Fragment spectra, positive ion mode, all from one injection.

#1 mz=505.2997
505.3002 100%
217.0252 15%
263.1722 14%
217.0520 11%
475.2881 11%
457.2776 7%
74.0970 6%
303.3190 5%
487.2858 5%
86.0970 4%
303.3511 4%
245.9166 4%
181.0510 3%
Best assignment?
By mass alone: 86.0970 C5H12N+, 74.0970 C4H12N+. Often a marker: 86.0970 (leucine or isoleucine immonium); isomers are possible. Retention 7.4 min.

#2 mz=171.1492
89.0714 100% (C3H9N2O+ loss of C6H10)
72.0450 91% (C3H6NO+ loss of C6H13N)
171.1492 86% (precursor)
83.0861 26% (C6H11+ loss of C3H8N2O)
55.0549 10% (C4H7+)
143.0492 6%
115.0544 5%
Which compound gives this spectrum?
C9H19N2O+; most likely C9H18N2O as [M+H]+. No structure assigned. Retention 7.4 min.
Ranked candidates for C9H18N2O [M+H]+: 3-Cyclohexyl-1,1-dimethylurea, CN(C)C(=O)NC1CCCCC1 0.28; something else 0.72

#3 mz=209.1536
165.1275 100% (C11H17O+ loss of C2H4O)
203.9382 81%
191.1429 78% (C13H19O+ loss of H2O)
209.1535 66% (precursor)
95.0859 57% (C7H11+)
135.0807 56% (C9H11O+ loss of C4H10O)
107.0859 55% (C8H11+)
121.1014 54% (C9H13+ loss of C4H8O2)
71.0497 52% (C4H7O+)
69.0705 47% (C5H9+)
111.0809 45% (C7H11O+ loss of C6H10O)
173.1324 40% (C13H17+ loss of 2 H2O)
149.0962 37% (C10H13O+ loss of C3H8O)
185.9278 34%
95.0496 32% (C6H7O+)
149.1328 32% (C11H17+ loss of C2H4O2)
135.1168 30% (C10H15+ loss of C3H6O2)
109.1014 29% (C8H13+)
109.0650 29% (C7H9O+)
93.0703 29% (C7H9+)
139.1118 28% (C9H15O+ loss of C4H6O)
151.1119 27% (C10H15O+ loss of C3H6O)
133.1013 26% (C10H13+ loss of C3H8O2)
81.0703 26% (C6H9+)
97.0651 23% (C6H9O+)
147.1169 21% (C11H15+ loss of C2H6O2)
145.1012 19% (C11H13+ loss of C2H8O2)
83.0496 17% (C5H7O+)
137.0961 15% (C9H13O+ loss of C4H8O)
163.1121 15% (C11H15O+ loss of C2H6O)
57.0342 15% (C3H5O+)
191.1060 15%
139.0754 14% (C8H11O2+ loss of C5H10)
67.0548 14% (C5H7+)
131.0854 13% (C10H11+ loss of C3H10O2)
85.0652 13% (C5H9O+)
What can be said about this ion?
C13H21O2+; most likely C13H20O2 as [M+H]+. No structure assigned. Retention 7.4 min.

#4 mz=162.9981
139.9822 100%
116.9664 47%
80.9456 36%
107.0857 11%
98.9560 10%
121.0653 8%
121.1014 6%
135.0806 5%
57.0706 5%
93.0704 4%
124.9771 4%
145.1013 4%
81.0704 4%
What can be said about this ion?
Reads as inorganic or metal-containing ion. This scan alone may not settle the call. Retention 7.4 min.

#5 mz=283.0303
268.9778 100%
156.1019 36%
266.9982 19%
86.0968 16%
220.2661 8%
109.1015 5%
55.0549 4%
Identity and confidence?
Reads as inorganic or metal-containing ion. This scan alone may not settle the call. Retention 7.5 min.

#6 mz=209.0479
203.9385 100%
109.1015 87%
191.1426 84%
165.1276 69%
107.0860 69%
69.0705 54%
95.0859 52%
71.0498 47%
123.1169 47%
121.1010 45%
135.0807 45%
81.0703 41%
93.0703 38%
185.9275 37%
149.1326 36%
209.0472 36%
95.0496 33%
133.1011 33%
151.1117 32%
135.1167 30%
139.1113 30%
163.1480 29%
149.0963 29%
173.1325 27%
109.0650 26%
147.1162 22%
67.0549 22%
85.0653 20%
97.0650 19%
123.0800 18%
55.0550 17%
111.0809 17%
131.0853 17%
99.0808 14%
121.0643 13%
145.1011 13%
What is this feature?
Reads as inorganic or metal-containing ion. This scan alone may not settle the call. Retention 7.5 min.

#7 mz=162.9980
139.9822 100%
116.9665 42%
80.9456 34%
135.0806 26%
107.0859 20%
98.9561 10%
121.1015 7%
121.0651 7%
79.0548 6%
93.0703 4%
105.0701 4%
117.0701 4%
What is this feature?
Reads as inorganic or metal-containing ion. Retention 7.5 min.

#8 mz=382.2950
74.0970 100%
219.2083 17%
57.0706 14% (C4H9+)
89.9012 6%
67.9938 5%
Best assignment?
Tentative composition C22H40NO4+. Retention 7.6 min.

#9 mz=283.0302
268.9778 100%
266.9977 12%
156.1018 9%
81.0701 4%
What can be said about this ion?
Reads as inorganic or metal-containing ion. This scan alone may not settle the call. Retention 7.6 min.

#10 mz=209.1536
203.9382 100%
165.1276 71% (C11H17O+ loss of C2H4O)
209.1533 64% (precursor)
151.1115 57% (C10H15O+ loss of C3H6O)
107.0859 54% (C8H11+)
191.1430 45% (C13H19O+ loss of H2O)
109.1013 41% (C8H13+)
133.1009 41% (C10H13+ loss of C3H8O2)
95.0859 40% (C7H11+)
81.0705 40% (C6H9+)
71.0497 35% (C4H7O+)
185.9279 33%
69.0705 30% (C5H9+)
85.0654 29% (C5H9O+)
109.0651 29% (C7H9O+)
93.0704 28% (C7H9+)
121.1012 28% (C9H13+ loss of C4H8O2)
149.1324 26% (C11H17+ loss of C2H4O2)
95.0494 26% (C6H7O+)
173.1322 23% (C13H17+ loss of 2 H2O)
135.0804 22% (C9H11O+ loss of C4H10O)
123.0807 20% (C8H11O+ loss of C5H10O)
135.1169 18% (C10H15+ loss of C3H6O2)
147.1174 16% (C11H15+ loss of C2H6O2)
149.0967 15% (C10H13O+ loss of C3H8O)
97.0655 15% (C6H9O+)
123.1168 14% (C9H15+ loss of C4H6O2)
105.0704 13% (C8H9+)
57.0705 13% (C4H9+)
57.0342 13% (C3H5O+)
67.0548 11% (C5H7+)
145.1022 11% (C11H13+ loss of C2H8O2)
139.1115 10% (C9H15O+ loss of C4H6O)
131.0852 10% (C10H11+ loss of C3H10O2)
69.0341 10% (C4H5O+)
99.0803 10% (C6H11O+)
Annotation?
Composition C13H21O2+; not identified further. Retention 7.6 min.
Ranked candidates for C13H20O2 [M+H]+: CC(=O)C=CC12OC1(C)CCCC2(C)C 0.12; hydroxy-beta-ionone, CC(=O)C=CC1=C(C)CC(O)CC1(C)C 0.06; something else 0.82

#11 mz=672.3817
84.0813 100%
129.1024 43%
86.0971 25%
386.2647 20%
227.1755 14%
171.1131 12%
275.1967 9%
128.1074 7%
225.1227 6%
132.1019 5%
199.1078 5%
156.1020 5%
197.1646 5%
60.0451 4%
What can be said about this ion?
Ranked ion formulas (unconfirmed): C31H54N5O11+, score 0.19. By mass alone: 171.1131 C8H15N2O2+, 132.1019 C6H14NO2+, 129.1024 C6H13N2O+, 128.1074 C7H14NO+, 86.0971 C5H12N+, 84.0813 C5H10N+. Often a marker: 86.0971 (leucine or isoleucine immonium), 84.0813 (lysine or pipecolate immonium); isomers are possible. Retention 7.6 min.

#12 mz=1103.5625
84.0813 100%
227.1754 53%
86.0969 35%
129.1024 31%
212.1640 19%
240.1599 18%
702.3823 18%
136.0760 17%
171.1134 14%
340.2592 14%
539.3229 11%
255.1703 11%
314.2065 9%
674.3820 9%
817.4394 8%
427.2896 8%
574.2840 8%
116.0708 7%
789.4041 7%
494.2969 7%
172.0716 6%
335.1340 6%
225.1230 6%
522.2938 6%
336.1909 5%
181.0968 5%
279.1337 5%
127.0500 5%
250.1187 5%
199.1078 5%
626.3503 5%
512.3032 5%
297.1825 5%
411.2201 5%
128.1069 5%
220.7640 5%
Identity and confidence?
By mass alone: 172.0716 C6H10N3O3+, 171.1134 C8H15N2O2+, 136.0760 C8H10NO+, 129.1024 C6H13N2O+, 116.0708 C5H10NO2+, 86.0969 C5H12N+, 84.0813 C5H10N+. Often a marker: 136.0760 (tyrosine immonium), 86.0969 (leucine or isoleucine immonium), 84.0813 (lysine or pipecolate immonium); isomers are possible. Retention 7.7 min.

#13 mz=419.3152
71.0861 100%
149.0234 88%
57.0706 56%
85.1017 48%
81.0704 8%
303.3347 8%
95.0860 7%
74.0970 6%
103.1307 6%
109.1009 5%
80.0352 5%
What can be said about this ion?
By mass alone: 149.0234 C8H5O3+, 95.0860 C7H11+, 85.1017 C6H13+, 81.0704 C6H9+, 74.0970 C4H12N+, 71.0861 C5H11+. Often a marker: 149.0234 (phthalate); isomers are possible. Retention 7.7 min.

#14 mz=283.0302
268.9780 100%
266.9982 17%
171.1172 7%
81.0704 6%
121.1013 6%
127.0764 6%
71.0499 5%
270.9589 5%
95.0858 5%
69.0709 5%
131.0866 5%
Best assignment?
Reads as inorganic or metal-containing ion. This scan alone may not settle the call. Retention 7.7 min.

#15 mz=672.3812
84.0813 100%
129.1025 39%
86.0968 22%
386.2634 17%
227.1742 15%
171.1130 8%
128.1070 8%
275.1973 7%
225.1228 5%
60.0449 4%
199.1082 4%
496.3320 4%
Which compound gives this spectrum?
Ranked ion formulas (unconfirmed): C31H54N5O11+, score 0.11. By mass alone: 171.1130 C8H15N2O2+, 129.1025 C6H13N2O+, 128.1070 C7H14NO+, 86.0968 C5H12N+, 84.0813 C5H10N+. Often a marker: 86.0968 (leucine or isoleucine immonium), 84.0813 (lysine or pipecolate immonium); isomers are possible. Retention 7.7 min.

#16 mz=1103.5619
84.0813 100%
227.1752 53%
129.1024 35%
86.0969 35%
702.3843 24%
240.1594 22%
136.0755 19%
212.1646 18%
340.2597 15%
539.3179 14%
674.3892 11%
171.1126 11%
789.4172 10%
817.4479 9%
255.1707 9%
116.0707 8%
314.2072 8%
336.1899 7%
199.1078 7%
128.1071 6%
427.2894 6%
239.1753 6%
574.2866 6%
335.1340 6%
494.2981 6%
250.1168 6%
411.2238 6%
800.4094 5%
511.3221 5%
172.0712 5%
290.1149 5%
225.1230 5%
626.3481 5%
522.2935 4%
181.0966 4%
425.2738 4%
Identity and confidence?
By mass alone: 136.0755 C8H10NO+, 129.1024 C6H13N2O+, 128.1071 C7H14NO+, 116.0707 C5H10NO2+, 86.0969 C5H12N+, 84.0813 C5H10N+. Often a marker: 136.0755 (tyrosine immonium), 86.0969 (leucine or isoleucine immonium), 84.0813 (lysine or pipecolate immonium); isomers are possible. Retention 7.8 min.

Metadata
Organism or sample type: Nostoc punctiforme PCC 73102
Acquired on: Q Exactive HF
Material: culture supernatant (SPE)
Extract: solid-phase extraction of supernatant
Method: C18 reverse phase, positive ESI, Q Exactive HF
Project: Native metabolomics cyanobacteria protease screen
